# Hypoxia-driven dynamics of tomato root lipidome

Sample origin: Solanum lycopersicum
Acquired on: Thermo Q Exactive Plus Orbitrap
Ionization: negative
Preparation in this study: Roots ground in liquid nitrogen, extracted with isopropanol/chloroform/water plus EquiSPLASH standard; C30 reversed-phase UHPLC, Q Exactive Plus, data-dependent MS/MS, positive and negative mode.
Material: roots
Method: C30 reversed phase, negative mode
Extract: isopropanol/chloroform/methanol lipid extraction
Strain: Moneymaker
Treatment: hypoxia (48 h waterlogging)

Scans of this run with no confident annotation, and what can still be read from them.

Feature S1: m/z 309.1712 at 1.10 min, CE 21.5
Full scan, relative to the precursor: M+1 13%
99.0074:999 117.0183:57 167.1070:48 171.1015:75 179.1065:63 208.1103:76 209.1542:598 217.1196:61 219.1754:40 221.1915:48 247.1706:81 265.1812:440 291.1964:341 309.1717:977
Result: Ion formula C17H25O5-; adduct and structure open.

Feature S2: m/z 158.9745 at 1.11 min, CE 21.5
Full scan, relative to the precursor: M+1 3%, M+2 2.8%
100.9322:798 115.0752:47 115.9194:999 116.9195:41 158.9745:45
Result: Likely inorganic or metal-containing ion.

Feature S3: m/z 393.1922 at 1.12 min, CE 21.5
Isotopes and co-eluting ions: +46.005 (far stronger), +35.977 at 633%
115.0023:185 157.0132:164[C6H5O5-] 175.0239:999[C6H7O6-] 205.1592:230[C14H21O-] 275.1653:124[C17H23O3-] 293.1768:45[C17H25O4-] 333.1709:373[C19H25O5-] 393.1879:78[C21H29O7- precursor]
Result: Best ion formula, uncertain: C21H29O7-.

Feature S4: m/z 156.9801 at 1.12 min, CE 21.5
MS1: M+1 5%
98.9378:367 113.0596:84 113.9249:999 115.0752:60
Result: Likely inorganic or metal-containing ion.

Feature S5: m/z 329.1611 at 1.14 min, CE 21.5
60.9915:71 115.9195:46 131.0332:49 157.1224:530[C9H17O2-] 163.0324:131 171.1013:94 187.0968:63[C9H15O4-] 201.1122:50 221.1544:350[C14H21O2-] 229.1431:59 236.1054:300[C13H16O4-•] 239.1658:80[C14H23O3-] 283.1554:999[C15H23O5-] 293.1763:956 293.2087:42 311.1880:41 311.2231:100
Result: Best ion formula, uncertain: C16H25O7-. This ion alone may not settle the call. The spectrum may be mixed.

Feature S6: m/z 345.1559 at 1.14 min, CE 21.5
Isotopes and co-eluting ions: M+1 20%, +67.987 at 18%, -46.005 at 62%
59.0125:46 101.0594:75 131.0701:999 185.0812:769[C9H13O4-] 227.1293:49[C12H19O4-] 237.1494:427[C14H21O3-] 299.1492:159[C15H23O6-] 301.1825:42
Result: Best ion formula, uncertain: C16H25O8-.

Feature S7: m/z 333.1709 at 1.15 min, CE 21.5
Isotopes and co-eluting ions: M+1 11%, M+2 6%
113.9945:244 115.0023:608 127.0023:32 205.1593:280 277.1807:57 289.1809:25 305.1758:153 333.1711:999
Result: Best ion formula, uncertain: C19H25O5-.

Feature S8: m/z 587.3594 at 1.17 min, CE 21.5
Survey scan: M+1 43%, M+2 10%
221.1543:190[C14H21O2-] 236.1052:363[C13H16O4-•] 293.1761:999[C17H25O4-]
Result: Best ion formula, uncertain: C34H51O8-.

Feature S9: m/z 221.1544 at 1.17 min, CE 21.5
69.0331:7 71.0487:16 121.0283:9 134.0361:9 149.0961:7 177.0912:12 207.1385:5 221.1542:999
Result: Best ion formula, uncertain: C14H21O2-. This scan alone may not settle the call. The spectrum may be mixed.

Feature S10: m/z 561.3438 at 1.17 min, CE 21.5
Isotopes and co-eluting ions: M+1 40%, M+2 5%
59.0124:50 221.1544:203[C14H21O2-] 223.1701:286[C14H23O2-] 236.1051:358[C13H16O4-•] 267.1606:295[C15H23O4-] 293.1761:999[C17H25O4-]
Result: Best ion formula, uncertain: C32H49O8-.

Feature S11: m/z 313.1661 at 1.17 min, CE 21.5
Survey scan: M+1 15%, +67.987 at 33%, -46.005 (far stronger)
59.0122:54 75.0073:369 85.0280:40 91.0207:69 101.0591:57 129.0541:71 163.8395:92 223.1700:999[C14H23O2-] 255.1945:65 255.2331:76 267.1011:40 267.1337:58 267.1604:854[C15H23O4-] 269.2103:83 295.1901:194 295.2190:72
Result: Best ion formula, uncertain: C16H25O6-.

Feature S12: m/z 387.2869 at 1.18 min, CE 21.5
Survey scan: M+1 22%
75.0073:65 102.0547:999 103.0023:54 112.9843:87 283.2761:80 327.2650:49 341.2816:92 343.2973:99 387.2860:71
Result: Best ion formula, uncertain: C20H39N2O5-.

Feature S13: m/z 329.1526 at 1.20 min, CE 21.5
60.9915:47 157.1224:75[C9H17O2-] 211.1700:76[C13H23O2-] 221.1544:501[C14H21O2-] 236.1052:269 239.1651:371[C14H23O3-] 283.1550:571 293.1759:999[C17H25O4-]
Result: Likely formula C17H26O4 ([M+Cl]-, ion C17H26ClO4-). The spectrum may be mixed.

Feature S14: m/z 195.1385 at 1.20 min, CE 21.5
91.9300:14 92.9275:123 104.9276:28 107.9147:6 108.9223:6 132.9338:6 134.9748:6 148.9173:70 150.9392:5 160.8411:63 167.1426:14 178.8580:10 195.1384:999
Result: Likely inorganic or metal-containing ion. The spectrum may be mixed.

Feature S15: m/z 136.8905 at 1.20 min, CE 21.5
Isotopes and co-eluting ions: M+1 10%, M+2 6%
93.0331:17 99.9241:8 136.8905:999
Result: Likely inorganic or metal-containing ion. This scan alone may not settle the call.

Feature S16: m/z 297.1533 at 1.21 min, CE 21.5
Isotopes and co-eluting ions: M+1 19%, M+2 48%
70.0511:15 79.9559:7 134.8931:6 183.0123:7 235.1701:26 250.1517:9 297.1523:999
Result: Best ion formula, uncertain: C16H25O3S-.

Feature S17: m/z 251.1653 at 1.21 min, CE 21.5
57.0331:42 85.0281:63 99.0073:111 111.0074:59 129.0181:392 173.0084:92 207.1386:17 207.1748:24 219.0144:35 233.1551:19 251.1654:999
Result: Best ion formula, uncertain: C15H23O3-. The spectrum may be mixed.

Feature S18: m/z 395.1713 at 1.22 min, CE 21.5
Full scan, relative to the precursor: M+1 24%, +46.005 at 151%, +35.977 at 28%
59.0123:43 83.0123:172 89.0229:43 99.0073:420 112.9867:111 139.0025:177 142.9974:374 154.9976:490 173.0082:244[C6H5O6-] 181.0135:74[C8H5O5-] 194.0215:305[C9H6O5-•] 265.1476:47 275.0930:43[C15H15O5-] 334.1660:46 335.1503:143[C18H23O6-] 335.1708:143 359.0897:45 377.1605:999[C20H25O7-]
Result: Best ion formula, uncertain: C20H27O8-.

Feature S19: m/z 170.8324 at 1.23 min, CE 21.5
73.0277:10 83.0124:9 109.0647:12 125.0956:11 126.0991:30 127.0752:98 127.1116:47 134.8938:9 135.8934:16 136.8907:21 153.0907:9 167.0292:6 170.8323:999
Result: Likely inorganic or metal-containing ion. This scan alone may not settle the call.

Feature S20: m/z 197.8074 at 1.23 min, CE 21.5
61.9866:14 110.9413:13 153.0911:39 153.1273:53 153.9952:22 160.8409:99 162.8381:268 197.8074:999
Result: Likely inorganic or metal-containing ion. This scan alone may not settle the call.

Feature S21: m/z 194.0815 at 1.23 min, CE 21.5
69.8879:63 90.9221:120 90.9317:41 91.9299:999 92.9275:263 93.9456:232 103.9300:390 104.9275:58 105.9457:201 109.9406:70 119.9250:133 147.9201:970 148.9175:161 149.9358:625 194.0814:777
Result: Likely inorganic or metal-containing ion. The spectrum may be mixed.

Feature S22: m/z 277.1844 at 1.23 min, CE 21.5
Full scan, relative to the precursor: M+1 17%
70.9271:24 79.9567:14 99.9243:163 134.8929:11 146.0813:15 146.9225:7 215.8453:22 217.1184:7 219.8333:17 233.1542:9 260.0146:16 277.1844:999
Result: Best ion formula, uncertain: C14H29O3S-. This scan alone may not settle the call.
